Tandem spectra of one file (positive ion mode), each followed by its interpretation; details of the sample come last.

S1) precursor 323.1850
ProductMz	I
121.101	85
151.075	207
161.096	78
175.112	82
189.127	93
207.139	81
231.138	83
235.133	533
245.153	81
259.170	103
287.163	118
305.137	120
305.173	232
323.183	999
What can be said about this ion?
Losses from the precursor: CH2O2 + H2O to 259.170. Fragments with one fitting formula: 121.101 C9H13+. No formula scored well. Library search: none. Observed at 6.6 min.

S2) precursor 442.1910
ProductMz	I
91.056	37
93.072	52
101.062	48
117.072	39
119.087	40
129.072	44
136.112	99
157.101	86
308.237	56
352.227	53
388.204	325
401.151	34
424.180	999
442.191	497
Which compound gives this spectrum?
Fragments with one fitting formula: 157.101 C12H13+, 136.112 C9H14N+. No formula scored well. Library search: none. Observed at 6.6 min.

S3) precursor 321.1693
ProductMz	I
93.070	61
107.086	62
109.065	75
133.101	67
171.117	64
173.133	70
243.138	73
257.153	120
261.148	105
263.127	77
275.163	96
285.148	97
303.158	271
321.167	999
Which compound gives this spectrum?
Losses from the precursor: CH2O2 + H2O to 257.153. Fragments with one fitting formula: 173.133 C13H17+, 171.117 C13H15+, 133.101 C10H13+, 109.065 C7H9O+, 107.086 C8H11+, 93.070 C7H9+. No formula scored well. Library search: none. Observed at 6.6 min.

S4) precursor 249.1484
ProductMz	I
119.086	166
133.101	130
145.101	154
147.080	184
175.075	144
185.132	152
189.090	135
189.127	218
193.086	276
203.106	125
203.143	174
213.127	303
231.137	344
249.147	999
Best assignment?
Losses from the precursor: 2 H2O to 213.127, CH2O2 to 203.143, C4H8 to 193.086, C2H4O2 to 189.127. Fragments with one fitting formula: 147.080 C10H11O+, 145.101 C11H13+, 133.101 C10H13+, 119.086 C9H11+. No formula scored well. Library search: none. Observed at 6.6 min.

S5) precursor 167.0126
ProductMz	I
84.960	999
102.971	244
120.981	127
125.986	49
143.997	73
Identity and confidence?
Likely inorganic or metal-containing ion. Observed at 6.6 min.

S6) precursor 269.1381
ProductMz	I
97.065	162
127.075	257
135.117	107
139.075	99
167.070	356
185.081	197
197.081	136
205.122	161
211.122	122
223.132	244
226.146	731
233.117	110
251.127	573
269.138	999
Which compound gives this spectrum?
C14H21O5+; most likely C14H20O5 as [M+H]+. No structure assigned. This scan alone may not settle the call. Observed at 6.6 min.
Peak assignments: m/z 97.065 C6H9O+; m/z 127.075 C7H11O2+; m/z 135.117 C10H15+; m/z 139.075 C8H11O2+; m/z 167.070 C9H11O3+; m/z 185.081 C9H13O4+ (loss of C5H8O); m/z 197.081 C10H13O4+ (loss of C4H8O); m/z 205.122 C13H17O2+ (loss of CH2O2 + H2O); m/z 269.138 precursor

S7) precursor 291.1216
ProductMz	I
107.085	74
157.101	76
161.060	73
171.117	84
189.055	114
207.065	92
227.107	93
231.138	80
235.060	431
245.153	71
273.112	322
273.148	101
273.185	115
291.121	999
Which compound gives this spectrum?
Losses from the precursor: H2O to 273.112, C4H8 to 235.060, CH2O2 + H2O to 227.107. Fragments with one fitting formula: 171.117 C13H15+, 107.085 C8H11+. No formula scored well. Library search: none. Observed at 6.6 min.

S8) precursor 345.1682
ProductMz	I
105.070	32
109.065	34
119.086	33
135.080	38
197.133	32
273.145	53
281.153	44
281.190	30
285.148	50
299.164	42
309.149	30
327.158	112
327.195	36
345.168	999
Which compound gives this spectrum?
Losses from the precursor: H2O to 327.158, CH2O2 to 299.164, C2H4O2 to 285.148, CH2O2 + H2O to 281.153. Fragments with one fitting formula: 135.080 C9H11O+, 119.086 C9H11+, 109.065 C7H9O+, 105.070 C8H9+. No formula scored well. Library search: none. Observed at 6.6 min.

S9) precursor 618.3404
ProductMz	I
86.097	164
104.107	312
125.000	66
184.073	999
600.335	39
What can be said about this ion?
Tentatively the lipid PC 22:4;O2 (C30H52NO10P, [M+H]+). This scan alone may not settle the call. Observed at 6.6 min.
Peak assignments: m/z 86.097 C5H12N+; m/z 104.107 C5H14NO+; m/z 125.000 C2H6O4P+; m/z 184.073 C5H15NO4P+

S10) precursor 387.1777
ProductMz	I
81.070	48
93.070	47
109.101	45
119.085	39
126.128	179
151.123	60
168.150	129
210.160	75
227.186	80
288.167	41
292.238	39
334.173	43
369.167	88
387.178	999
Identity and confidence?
C20H28NaO6+; most likely C20H28O6 as [M+Na]+. No structure assigned. Observed at 6.7 min.

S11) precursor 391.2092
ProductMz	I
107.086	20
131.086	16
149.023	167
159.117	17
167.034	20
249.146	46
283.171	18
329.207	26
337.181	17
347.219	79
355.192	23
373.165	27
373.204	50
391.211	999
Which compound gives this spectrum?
Tentative composition C20H32NaO6+. Observed at 6.7 min.
Peak assignments: m/z 107.086 C8H11+; m/z 131.086 C10H11+; m/z 149.023 C8H5O3+; m/z 159.117 C12H15+; m/z 167.034 C8H7O4+; m/z 249.146 C13H22NaO3+; m/z 347.219 C19H32NaO4+ (loss of CO2); m/z 391.211 precursor

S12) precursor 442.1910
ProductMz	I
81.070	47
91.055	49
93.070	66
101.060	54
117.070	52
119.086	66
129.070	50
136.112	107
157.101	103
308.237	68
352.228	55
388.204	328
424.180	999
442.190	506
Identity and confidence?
Fragments with one fitting formula: 157.101 C12H13+, 136.112 C9H14N+, 119.086 C9H11+, 117.070 C9H9+, 101.060 C5H9O2+, 93.070 C7H9+. Candidate ion formulas, none certain: C23H34Cl2NO3+ (score 0.10, explains 81%). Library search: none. Observed at 6.7 min.

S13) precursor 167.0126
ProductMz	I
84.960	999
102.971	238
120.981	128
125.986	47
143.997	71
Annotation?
Likely inorganic or metal-containing ion. Observed at 6.7 min.

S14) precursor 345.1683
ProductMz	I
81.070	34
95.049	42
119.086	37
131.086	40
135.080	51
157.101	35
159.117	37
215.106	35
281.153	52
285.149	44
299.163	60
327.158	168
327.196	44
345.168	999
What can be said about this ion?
Losses from the precursor: H2O to 327.158, CH2O2 to 299.163, C2H4O2 to 285.149, CH2O2 + H2O to 281.153. Fragments with one fitting formula: 159.117 C12H15+, 157.101 C12H13+, 135.080 C9H11O+, 131.086 C10H11+, 119.086 C9H11+, 95.049 C6H7O+, 81.070 C6H9+. No formula scored well. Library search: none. Observed at 6.7 min.

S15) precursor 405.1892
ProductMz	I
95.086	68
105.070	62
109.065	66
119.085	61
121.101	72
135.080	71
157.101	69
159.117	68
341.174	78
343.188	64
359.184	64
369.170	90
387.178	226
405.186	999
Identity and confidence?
Losses from the precursor: 2 H2O to 369.170, CH2O2 to 359.184, CH2O2 + H2O to 341.174. Fragments with one fitting formula: 159.117 C12H15+, 157.101 C12H13+, 121.101 C9H13+, 119.085 C9H11+, 109.065 C7H9O+, 105.070 C8H9+, 95.086 C7H11+. No formula scored well. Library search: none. Observed at 6.8 min.

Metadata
Source given for the study: environmental samples
Instrument: Q Exactive
Preparation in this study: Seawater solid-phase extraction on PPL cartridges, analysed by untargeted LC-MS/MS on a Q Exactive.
Material: coastal sea water DOM
Extract: PPL solid-phase extraction
Data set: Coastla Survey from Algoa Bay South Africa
